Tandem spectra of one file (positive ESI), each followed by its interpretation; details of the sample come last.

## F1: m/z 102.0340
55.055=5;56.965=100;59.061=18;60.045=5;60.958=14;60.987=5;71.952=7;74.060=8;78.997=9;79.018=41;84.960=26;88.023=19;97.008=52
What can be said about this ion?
No confident match or formula. Eluted at 4.2 min.

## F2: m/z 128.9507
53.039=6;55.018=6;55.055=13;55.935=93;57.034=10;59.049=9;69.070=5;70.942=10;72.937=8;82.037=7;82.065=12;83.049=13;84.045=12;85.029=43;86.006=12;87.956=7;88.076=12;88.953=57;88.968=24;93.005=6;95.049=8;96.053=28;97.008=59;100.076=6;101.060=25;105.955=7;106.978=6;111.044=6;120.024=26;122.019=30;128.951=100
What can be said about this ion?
Likely inorganic or metal-containing ion. This scan alone may not settle the call. Eluted at 4.3 min.

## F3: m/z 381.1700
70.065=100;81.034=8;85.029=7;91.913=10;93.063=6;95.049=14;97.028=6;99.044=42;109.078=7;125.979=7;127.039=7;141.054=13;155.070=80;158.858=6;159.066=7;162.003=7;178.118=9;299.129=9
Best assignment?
By mass alone: 155.070 C8H11O3+, 127.039 C6H7O3+, 99.044 C5H7O2+, 95.049 C6H7O+, 85.029 C4H5O2+, 81.034 C5H5O+, 70.065 C4H8N+. Eluted at 4.3 min.

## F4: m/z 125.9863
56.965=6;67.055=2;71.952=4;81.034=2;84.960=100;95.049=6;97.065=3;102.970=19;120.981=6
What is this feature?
Likely calcium adduct ion: CaC3H4NO2+. Eluted at 4.3 min.

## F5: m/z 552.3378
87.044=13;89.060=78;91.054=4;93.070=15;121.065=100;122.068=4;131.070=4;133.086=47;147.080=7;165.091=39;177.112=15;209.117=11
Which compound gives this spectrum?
Likely OCCOCCOCCOCCOCCOCCOCCOCCOCCOCCOc1ccccc1 (C26H46O11, [M+NH4]+). Likely class: Phenol ethers. Eluted at 4.2 min.
Structure candidates for C26H46O11 [M+NH4]+, most likely first: OCCOCCOCCOCCOCCOCCOCCOCCOCCOCCOc1ccccc1, p=74% | not listed, p=26%
Assigned peaks: m/z 87.044 C4H7O2+ | m/z 89.060 C4H9O2+ | m/z 91.054 C7H7+ | m/z 93.070 C7H9+ | m/z 121.065 C8H9O+ | m/z 133.086 C6H13O3+ | m/z 147.080 C10H11O+ | m/z 165.091 C10H13O2+ | m/z 177.112 C8H17O4+ | m/z 209.117 C12H17O3+

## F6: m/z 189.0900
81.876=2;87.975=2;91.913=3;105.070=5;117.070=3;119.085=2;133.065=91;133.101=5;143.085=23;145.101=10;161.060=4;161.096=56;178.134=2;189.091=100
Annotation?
C12H13O2+; most likely C12H12O2 as [M+H]+. No structure assigned. Eluted at 4.2 min.
Assigned peaks: m/z 105.070 C8H9+ (C4H4O2 lost) | m/z 133.065 C9H9O+ (C3H4O lost) | m/z 133.101 C10H13+ (C2O2 lost) | m/z 143.085 C11H11+ (CH2O2 lost) | m/z 145.101 C11H13+ (CO2 lost) | m/z 161.060 C10H9O2+ (C2H4 lost) | m/z 161.096 C11H13O+ (CO lost) | m/z 189.091 C12H13O2+ precursor

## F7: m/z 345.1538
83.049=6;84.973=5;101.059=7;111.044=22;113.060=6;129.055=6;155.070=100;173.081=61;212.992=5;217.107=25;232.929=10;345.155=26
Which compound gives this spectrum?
Ion formula probably C16H25O8+. Eluted at 4.3 min.
Assigned peaks: m/z 83.049 C5H7O+ | m/z 101.059 C5H9O2+ | m/z 111.044 C6H7O2+ | m/z 113.060 C6H9O2+ | m/z 129.055 C6H9O3+ | m/z 155.070 C8H11O3+ | m/z 173.081 C8H13O4+ | m/z 217.107 C10H17O5+ | m/z 345.155 C16H25O8+ precursor

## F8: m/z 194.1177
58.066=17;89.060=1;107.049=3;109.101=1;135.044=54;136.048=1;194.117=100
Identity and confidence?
Tentatively (4-carboxyphenyl)methyl-trimethylazanium, C[N+](C)(C)Cc1ccc(C(=O)O)cc1 (C11H16NO2, [M]+). Eluted at 4.2 min.
Structure candidates for C11H16NO2 [M]+, most likely first: (4-carboxyphenyl)methyl-trimethylazanium, C[N+](C)(C)Cc1ccc(C(=O)O)cc1, p=57% | (3-carboxyphenyl)methyl-trimethylazanium, C[N+](C)(C)Cc1cccc(C(=O)O)c1, p=6% | not listed, p=37%
Assigned peaks: m/z 58.066 C3H8N+ | m/z 107.049 C7H7O+ (C4H9NO lost) | m/z 135.044 C8H7O2+ (C3H9N lost) | m/z 194.117 C11H16NO2+ precursor

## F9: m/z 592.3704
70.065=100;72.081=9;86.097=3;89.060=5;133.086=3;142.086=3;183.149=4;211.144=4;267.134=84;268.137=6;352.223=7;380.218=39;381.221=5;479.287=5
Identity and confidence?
By mass alone: 89.060 C4H9O2+, 72.081 C4H10N+, 70.065 C4H8N+. Eluted at 4.3 min.

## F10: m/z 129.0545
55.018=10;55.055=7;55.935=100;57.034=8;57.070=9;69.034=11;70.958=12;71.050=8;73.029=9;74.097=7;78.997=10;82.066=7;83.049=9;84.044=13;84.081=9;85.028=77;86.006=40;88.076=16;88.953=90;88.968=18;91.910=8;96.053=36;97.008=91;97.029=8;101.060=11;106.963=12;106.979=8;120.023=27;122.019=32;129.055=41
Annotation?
Ion formula probably C6H9O3+. Much of the strong signal is not assigned to this ion. Eluted at 4.3 min.

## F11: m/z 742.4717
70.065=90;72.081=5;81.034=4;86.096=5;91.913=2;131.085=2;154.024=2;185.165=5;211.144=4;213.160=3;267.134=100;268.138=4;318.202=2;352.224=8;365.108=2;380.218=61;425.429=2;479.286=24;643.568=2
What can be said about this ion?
By mass alone: 86.096 C5H12N+, 72.081 C4H10N+, 70.065 C4H8N+. Eluted at 4.3 min.

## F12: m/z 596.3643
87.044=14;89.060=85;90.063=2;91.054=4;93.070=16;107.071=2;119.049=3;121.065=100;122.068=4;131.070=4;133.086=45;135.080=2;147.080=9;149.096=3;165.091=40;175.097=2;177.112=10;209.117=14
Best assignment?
Likely OCCOCCOCCOCCOCCOCCOCCOCCOCCOCCOCCOc1ccccc1 (C28H50O12, [M+NH4]+). Eluted at 4.3 min.
Structure candidates for C28H50O12 [M+NH4]+, most likely first: OCCOCCOCCOCCOCCOCCOCCOCCOCCOCCOCCOc1ccccc1, p=77% | not listed, p=23%
Assigned peaks: m/z 87.044 C4H7O2+ | m/z 89.060 C4H9O2+ | m/z 91.054 C7H7+ | m/z 93.070 C7H9+ | m/z 121.065 C8H9O+ | m/z 131.070 C6H11O3+ | m/z 133.086 C6H13O3+ | m/z 147.080 C10H11O+ | m/z 165.091 C10H13O2+ | m/z 177.112 C8H17O4+ | m/z 209.117 C12H17O3+

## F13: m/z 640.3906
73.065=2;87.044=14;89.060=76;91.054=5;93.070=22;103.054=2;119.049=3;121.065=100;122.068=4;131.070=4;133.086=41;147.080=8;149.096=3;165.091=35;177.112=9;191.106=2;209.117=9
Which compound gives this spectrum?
Likely OCCOCCOCCOCCOCCOCCOCCOCCOCCOCCOCCOCCOc1ccccc1 (C30H54O13, [M+NH4]+). Likely class: Phenol ethers. Eluted at 4.3 min.
Structure candidates for C30H54O13 [M+NH4]+, most likely first: OCCOCCOCCOCCOCCOCCOCCOCCOCCOCCOCCOCCOc1ccccc1, p=75% | not listed, p=25%
Assigned peaks: m/z 87.044 C4H7O2+ | m/z 89.060 C4H9O2+ | m/z 91.054 C7H7+ | m/z 93.070 C7H9+ | m/z 121.065 C8H9O+ | m/z 133.086 C6H13O3+ | m/z 147.080 C10H11O+ | m/z 165.091 C10H13O2+ | m/z 177.112 C8H17O4+ | m/z 209.117 C12H17O3+

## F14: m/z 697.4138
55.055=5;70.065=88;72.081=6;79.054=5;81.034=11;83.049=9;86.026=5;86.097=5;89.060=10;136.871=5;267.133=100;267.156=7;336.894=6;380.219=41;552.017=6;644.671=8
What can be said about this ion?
By mass alone: 89.060 C4H9O2+, 83.049 C5H7O+, 81.034 C5H5O+, 72.081 C4H10N+, 70.065 C4H8N+. Eluted at 4.2 min.

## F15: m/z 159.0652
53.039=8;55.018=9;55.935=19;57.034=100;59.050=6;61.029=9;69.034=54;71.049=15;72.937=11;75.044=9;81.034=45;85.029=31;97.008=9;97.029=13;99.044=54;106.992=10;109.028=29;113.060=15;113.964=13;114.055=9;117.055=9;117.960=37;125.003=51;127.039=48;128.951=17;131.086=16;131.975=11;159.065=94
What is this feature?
[M+H-H2O]+ of C7H12O5; a weak lead is 4-methoxy-6,8-dioxabicyclo[3.2.1]octane-2,3-diol, COC1C2OCC(O2)C(O)C1O or something close to it. Eluted at 4.3 min.
Structure candidates for C7H12O5 [M+H-H2O]+, most likely first: 4-methoxy-6,8-dioxabicyclo[3.2.1]octane-2,3-diol, COC1C2OCC(O2)C(O)C1O, p=35% | 3-methoxy-6,8-dioxabicyclo[3.2.1]octane-2,4-diol, COC1C(O)C2COC(O2)C1O, p=6% | 2-methoxy-6,8-dioxabicyclo[3.2.1]octane-3,4-diol, COC1C2COC(O2)C(O)C1O, p=4% | not listed, p=55%
Assigned peaks: m/z 53.039 C4H5+ | m/z 55.018 C3H3O+ | m/z 57.034 C3H5O+ | m/z 59.050 C3H7O+ | m/z 61.029 C2H5O2+ (C5H6O2 lost) | m/z 69.034 C4H5O+ (C3H6O3 lost) | m/z 71.049 C4H7O+ (C3H4O3 lost) | m/z 75.044 C3H7O2+ (C4H4O2 lost) | m/z 81.034 C5H5O+ (C2H6O3 lost) | m/z 85.029 C4H5O2+ (C3H6O2 lost) | m/z 97.029 C5H5O2+ (C2H6O2 lost) | m/z 99.044 C5H7O2+ (C2H4O2 lost) | m/z 109.028 C6H5O2+ (CH6O2 lost) | m/z 113.060 C6H9O2+ (CH2O2 lost) | m/z 117.055 C5H9O3+ (C2H2O lost) | m/z 127.039 C6H7O3+ (CH4O lost) | m/z 159.065 C7H11O4+ precursor

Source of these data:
Organism or sample type: Homo sapiens
Mass spectrometer: Q Exactive
Study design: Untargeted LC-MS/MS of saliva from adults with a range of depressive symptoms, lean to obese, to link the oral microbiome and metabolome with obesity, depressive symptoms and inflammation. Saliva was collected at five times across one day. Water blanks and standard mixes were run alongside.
Time: 10:00 h
Extract: 80% methanol
Material: saliva
Study: SEED - Saliva Dataset
